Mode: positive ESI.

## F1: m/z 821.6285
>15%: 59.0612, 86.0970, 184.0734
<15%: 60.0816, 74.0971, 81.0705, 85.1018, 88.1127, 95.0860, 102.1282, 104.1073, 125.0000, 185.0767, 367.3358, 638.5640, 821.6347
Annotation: Small ions: 102.1282 C6H16N+, 88.1127 C5H14N+, 86.0970 C5H12N+, 59.0612 C2H7N2+. No formula scored well. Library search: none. Retention time: 665 s.

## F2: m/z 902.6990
>15%: 86.0970 [C5H12N+], 184.0733, 902.7003 [C54H97NO7P+ (precursor)]
<15%: 125.0000 [C2H6O4P+], 185.0772
Annotation: C54H97NO7P+; most likely C54H96NO7P as [M+H]+. No structure assigned. Retention time: 665 s.

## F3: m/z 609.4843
>15%: 209.1149 [C10H18NaO3+], 241.1408 [C11H22NaO4+], 609.4854 [C38H66NaO4+ (precursor)]
<15%: 59.0613, 81.0707 [C6H9+], 83.0864, 91.9298, 95.0861 [C7H11+], 109.1014 [C8H13+], 121.1020, 135.1164, 147.1173 [C11H15+], 161.1331 [C12H17+], 210.1185, 242.1443, 369.3525
Annotation: C38H66NaO4+; most likely C38H66O4 as [M+Na]+. No structure assigned. Retention time: 666 s.

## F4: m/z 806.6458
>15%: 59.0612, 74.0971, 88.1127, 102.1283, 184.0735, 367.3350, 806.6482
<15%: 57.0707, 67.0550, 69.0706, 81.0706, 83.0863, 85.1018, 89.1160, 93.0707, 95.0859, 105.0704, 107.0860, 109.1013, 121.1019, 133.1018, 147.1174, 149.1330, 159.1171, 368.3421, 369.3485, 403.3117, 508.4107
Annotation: Small ions: 159.1171 C12H15+, 149.1330 C11H17+, 147.1174 C11H15+, 133.1018 C10H13+, 121.1019 C9H13+, 109.1013 C8H13+, 107.0860 C8H11+, 105.0704 C8H9+, 102.1283 C6H16N+, 95.0859 C7H11+, 93.0707 C7H9+, 88.1127 C5H14N+, 85.1018 C6H13+, 83.0863 C6H11+, 81.0706 C6H9+, 74.0971 C4H12N+, 69.0706 C5H9+, 67.0550 C5H7+, 59.0612 C2H7N2+, 57.0707 C4H9+. No formula scored well. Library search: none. Retention time: 666 s.

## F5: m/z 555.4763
>15%: 81.0705 [C6H9+], 95.0861 [C7H11+], 109.1016 [C8H13+], 135.1170 [C10H15+], 147.1169 [C11H15+], 161.1326 [C12H17+], 369.3516 [C27H45+], 370.3553
<15%: 58.0660, 59.0612, 67.0550 [C5H7+], 69.0706 [C5H9+], 71.0863 [C5H11+], 83.0861 [C6H11+], 93.0704 [C7H9+], 97.1019 [C7H13+], 105.0702 [C8H9+], 107.0859 [C8H11+], 119.0859 [C9H11+], 121.1015 [C9H13+], 123.1171 [C9H15+], 133.1014 [C10H13+], 149.1327 [C11H17+], 173.1174 [C9H17O3+], 175.1482 [C13H19+], 215.1795 [C16H23+], 235.1694 [C15H23O2+], 523.4510 [C36H59O2+ (CH4O lost)]
Annotation: C37H63O3+; most likely C37H62O3 as [M+H]+. No structure assigned. Retention time: 666 s.

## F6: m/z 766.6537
>15%: 59.0612, 81.0705 [C6H9+], 88.1127 [C5H14N+], 95.0861 [C7H11+], 102.1283 [C6H16N+], 264.2684 [C18H34N+], 369.3514 [C27H45+], 370.3545, 766.6573 [C46H88NO7+ (precursor)]
<15%: 67.0550 [C5H7+], 69.0706 [C5H9+], 74.0971 [C4H12N+], 83.0862 [C6H11+], 93.0705 [C7H9+], 97.1017 [C7H13+], 105.0705 [C8H9+], 109.1014 [C8H13+], 121.1015 [C9H13+], 133.1014 [C10H13+], 135.1167 [C10H15+], 147.1169 [C11H15+], 161.1327 [C12H17+], 175.1485 [C13H19+], 184.0734, 252.2685 [C17H34N+], 265.2726, 282.2790 [C18H36NO+], 367.3349 [C27H43+]
Annotation: Probably HexCer 40:1;O2, C46H89NO8, as [M+H-H2O]+. Retention time: 666 s.

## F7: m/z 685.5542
>15%: 73.0476, 81.0705 [C6H9+], 91.0585, 95.0861 [C7H11+], 109.1014 [C8H13+], 135.1169 [C10H15+], 147.1168 [C11H15+], 161.1325 [C12H17+], 317.2119, 369.3515, 370.3548
<15%: 59.0612, 67.0550 [C5H7+], 69.0706 [C5H9+], 71.0862 [C5H11+], 83.0860 [C6H11+], 93.0706 [C7H9+], 105.0703 [C8H9+], 107.0860 [C8H11+], 119.0858 [C9H11+], 121.1014 [C9H13+], 149.1326 [C11H17+], 167.0556, 175.1485 [C13H19+], 225.0428, 359.0287, 429.0890, 430.0889
Annotation: Best ion formula, uncertain: C45H74NaO3+. Retention time: 667 s.

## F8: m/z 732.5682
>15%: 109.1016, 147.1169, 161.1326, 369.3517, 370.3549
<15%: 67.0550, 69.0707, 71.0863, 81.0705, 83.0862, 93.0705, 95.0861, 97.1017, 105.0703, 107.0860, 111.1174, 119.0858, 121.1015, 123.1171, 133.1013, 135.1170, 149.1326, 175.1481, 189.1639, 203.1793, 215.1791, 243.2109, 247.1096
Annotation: Small ions: 149.1326 C11H17+, 147.1169 C11H15+, 135.1170 C10H15+, 133.1013 C10H13+, 123.1171 C9H15+, 121.1015 C9H13+, 119.0858 C9H11+, 109.1016 C8H13+, 107.0860 C8H11+, 97.1017 C7H13+, 95.0861 C7H11+, 83.0862 C6H11+, 81.0705 C6H9+, 69.0707 C5H9+. No formula scored well. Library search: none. Retention time: 667 s.

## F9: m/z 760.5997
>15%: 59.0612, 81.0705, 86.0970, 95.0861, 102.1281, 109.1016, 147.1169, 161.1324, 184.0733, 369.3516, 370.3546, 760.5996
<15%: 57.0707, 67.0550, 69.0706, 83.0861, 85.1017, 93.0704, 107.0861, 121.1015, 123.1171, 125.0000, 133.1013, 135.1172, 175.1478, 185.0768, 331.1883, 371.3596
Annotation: Small ions: 147.1169 C11H15+, 135.1172 C10H15+, 133.1013 C10H13+, 123.1171 C9H15+, 121.1015 C9H13+, 109.1016 C8H13+, 107.0861 C8H11+, 102.1281 C6H16N+, 95.0861 C7H11+, 93.0704 C7H9+, 86.0970 C5H12N+, 85.1017 C6H13+, 83.0861 C6H11+, 81.0705 C6H9+, 69.0706 C5H9+, 67.0550 C5H7+, 59.0612 C2H7N2+, 57.0707 C4H9+. No formula scored well. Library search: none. Retention time: 667 s.

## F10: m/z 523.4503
>15%: 69.0707 [C5H9+], 81.0707 [C6H9+], 93.0704 [C7H9+], 95.0862 [C7H11+], 107.0860 [C8H11+], 109.1016 [C8H13+], 119.0860 [C9H11+], 133.1013 [C10H13+], 235.1692 [C15H23O2+], 523.4512 [C36H59O2+ (precursor)]
<15%: 57.0706 [C4H9+], 59.0611, 67.0550 [C5H7+], 71.0861 [C5H11+], 83.0860 [C6H11+], 97.1014 [C7H13+], 105.0703 [C8H9+], 111.1171 [C8H15+], 121.1016 [C9H13+], 123.1171 [C9H15+], 135.1171 [C10H15+], 143.0860 [C11H11+], 145.1012 [C11H13+], 147.1171 [C11H15+], 149.1323 [C11H17+], 159.1173 [C12H15+], 247.1692 [C16H23O2+], 263.2019 [C17H27O2+]
Annotation: Best ion formula, uncertain: C36H59O2+. This ion alone may not settle the call. Retention time: 667 s.

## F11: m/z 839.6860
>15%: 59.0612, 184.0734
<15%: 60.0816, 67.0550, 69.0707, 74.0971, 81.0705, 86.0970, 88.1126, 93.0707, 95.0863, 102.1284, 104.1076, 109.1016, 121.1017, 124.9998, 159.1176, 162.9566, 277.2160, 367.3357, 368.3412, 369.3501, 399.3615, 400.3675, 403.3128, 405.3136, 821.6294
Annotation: Small ions: 102.1284 C6H16N+, 95.0863 C7H11+, 88.1126 C5H14N+, 86.0970 C5H12N+, 59.0612 C2H7N2+. No formula scored well. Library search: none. Retention time: 667 s.

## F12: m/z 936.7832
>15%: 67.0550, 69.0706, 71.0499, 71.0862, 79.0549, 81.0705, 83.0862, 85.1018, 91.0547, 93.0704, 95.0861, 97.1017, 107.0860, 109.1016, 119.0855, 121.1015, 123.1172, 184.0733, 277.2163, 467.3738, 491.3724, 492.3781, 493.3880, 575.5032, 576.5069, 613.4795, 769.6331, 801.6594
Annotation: Small ions: 123.1172 C9H15+, 121.1015 C9H13+, 119.0855 C9H11+, 109.1016 C8H13+, 107.0860 C8H11+, 97.1017 C7H13+, 95.0861 C7H11+, 93.0704 C7H9+, 91.0547 C7H7+, 85.1018 C6H13+, 83.0862 C6H11+, 81.0705 C6H9+, 79.0549 C6H7+, 71.0862 C5H11+, 69.0706 C5H9+, 67.0550 C5H7+. Commonly read as 91.0547 (benzyl or tropylium), though other structures fit. No formula scored well. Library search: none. Retention time: 668 s.

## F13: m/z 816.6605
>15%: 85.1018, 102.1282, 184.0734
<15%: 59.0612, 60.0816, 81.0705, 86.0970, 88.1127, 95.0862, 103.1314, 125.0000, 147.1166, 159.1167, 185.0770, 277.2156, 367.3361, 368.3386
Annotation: Small ions: 102.1282 C6H16N+, 86.0970 C5H12N+, 85.1018 C6H13+, 59.0612 C2H7N2+. No formula scored well. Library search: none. Retention time: 669 s.

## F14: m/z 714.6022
>15%: 59.0612, 81.0705 [C6H9+], 95.0860 [C7H11+], 109.1015 [C8H13+], 135.1169 [C10H15+], 147.1168 [C11H15+], 161.1324 [C12H17+], 369.3515 [C27H45+], 370.3548
<15%: 67.0550 [C5H7+], 69.0706 [C5H9+], 71.0862 [C5H11+], 83.0861 [C6H11+], 93.0704 [C7H9+], 97.1017 [C7H13+], 105.0703 [C8H9+], 107.0859 [C8H11+], 111.1172 [C8H15+], 119.0858 [C9H11+], 121.1014 [C9H13+], 123.1170 [C9H15+], 133.1013 [C10H13+], 149.1325 [C11H17+], 175.1481 [C13H19+], 189.1637 [C14H21+], 203.1792 [C15H23+], 215.1793 [C16H23+], 243.2105 [C18H27+]
Annotation: Best ion formula, uncertain: C45H80NO5+. Retention time: 669 s.

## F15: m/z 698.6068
>15%: 81.0705 [C6H9+], 95.0861 [C7H11+], 109.1015 [C8H13+], 135.1169 [C10H15+], 147.1168 [C11H15+], 161.1324 [C12H17+], 369.3515 [C27H45+], 370.3548
<15%: 59.0613, 67.0550 [C5H7+], 69.0706 [C5H9+], 71.0863 [C5H11+], 83.0861 [C6H11+], 93.0704 [C7H9+], 97.1017 [C7H13+], 105.0702 [C8H9+], 107.0859 [C8H11+], 111.1172 [C8H15+], 119.0858 [C9H11+], 121.1015 [C9H13+], 123.1171 [C9H15+], 133.1012 [C10H13+], 149.1326 [C11H17+], 159.1169 [C12H15+], 175.1480 [C13H19+], 215.1796 [C16H23+], 243.2102 [C18H27+], 295.2270 [C18H31O3+]
Annotation: C45H80NO4+; most likely C45H76O4 as [M+NH4]+. No structure assigned. Retention time: 669 s.

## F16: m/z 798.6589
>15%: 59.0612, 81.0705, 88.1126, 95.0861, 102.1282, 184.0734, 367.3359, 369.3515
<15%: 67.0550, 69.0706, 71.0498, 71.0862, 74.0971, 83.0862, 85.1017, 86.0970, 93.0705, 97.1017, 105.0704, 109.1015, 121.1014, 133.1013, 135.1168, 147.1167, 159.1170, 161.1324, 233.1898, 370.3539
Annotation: Small ions: 159.1170 C12H15+, 133.1013 C10H13+, 121.1014 C9H13+, 109.1015 C8H13+, 105.0704 C8H9+, 102.1282 C6H16N+, 97.1017 C7H13+, 95.0861 C7H11+, 93.0705 C7H9+, 88.1126 C5H14N+, 86.0970 C5H12N+, 85.1017 C6H13+, 83.0862 C6H11+, 81.0705 C6H9+, 74.0971 C4H12N+, 71.0862 C5H11+, 69.0706 C5H9+, 67.0550 C5H7+, 59.0612 C2H7N2+. No formula scored well. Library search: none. Retention time: 669 s.

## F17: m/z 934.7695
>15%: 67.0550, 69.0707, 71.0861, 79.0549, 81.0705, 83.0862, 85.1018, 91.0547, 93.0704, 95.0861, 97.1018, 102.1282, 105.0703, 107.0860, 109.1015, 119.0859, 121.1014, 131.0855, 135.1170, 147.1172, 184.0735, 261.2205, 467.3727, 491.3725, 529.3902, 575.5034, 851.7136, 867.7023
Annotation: Small ions: 147.1172 C11H15+, 135.1170 C10H15+, 121.1014 C9H13+, 119.0859 C9H11+, 109.1015 C8H13+, 107.0860 C8H11+, 105.0703 C8H9+, 102.1282 C6H16N+, 97.1018 C7H13+, 95.0861 C7H11+, 93.0704 C7H9+, 91.0547 C7H7+, 85.1018 C6H13+, 83.0862 C6H11+, 81.0705 C6H9+, 79.0549 C6H7+, 71.0861 C5H11+, 69.0707 C5H9+, 67.0550 C5H7+. Commonly read as 91.0547 (benzyl or tropylium), though other structures fit. No formula scored well. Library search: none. Retention time: 670 s.

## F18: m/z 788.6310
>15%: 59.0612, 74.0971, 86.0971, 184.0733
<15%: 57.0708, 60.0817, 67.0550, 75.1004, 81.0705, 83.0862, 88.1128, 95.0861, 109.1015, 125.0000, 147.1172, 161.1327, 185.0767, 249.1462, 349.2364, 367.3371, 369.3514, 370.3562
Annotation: Small ions: 86.0971 C5H12N+, 74.0971 C4H12N+, 59.0612 C2H7N2+. No formula scored well. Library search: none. Retention time: 670 s.

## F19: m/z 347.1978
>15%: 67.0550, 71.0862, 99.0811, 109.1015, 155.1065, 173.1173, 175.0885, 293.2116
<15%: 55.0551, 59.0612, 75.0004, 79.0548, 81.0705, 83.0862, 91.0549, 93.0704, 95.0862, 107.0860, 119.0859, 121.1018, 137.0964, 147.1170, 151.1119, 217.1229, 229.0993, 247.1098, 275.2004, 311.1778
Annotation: Small ions: 147.1170 C11H15+, 119.0859 C9H11+, 109.1015 C8H13+, 107.0860 C8H11+, 95.0862 C7H11+, 93.0704 C7H9+, 91.0549 C7H7+, 83.0862 C6H11+, 81.0705 C6H9+, 79.0548 C6H7+, 71.0862 C5H11+, 67.0550 C5H7+, 59.0612 C2H7N2+, 55.0551 C4H7+. Tentative formulas, best first: C19H27N2O4+, score 0.13. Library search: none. Retention time: 670 s.

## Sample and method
Organism or sample type: Homo sapiens
Preparation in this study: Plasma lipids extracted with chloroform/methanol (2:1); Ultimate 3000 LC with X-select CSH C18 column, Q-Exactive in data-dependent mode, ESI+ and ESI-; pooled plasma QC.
Material: plasma
Extract: chloroform/methanol (2:1)
Title: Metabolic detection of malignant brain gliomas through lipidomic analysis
Tags: Malignant brain gliomas, Lipidomics
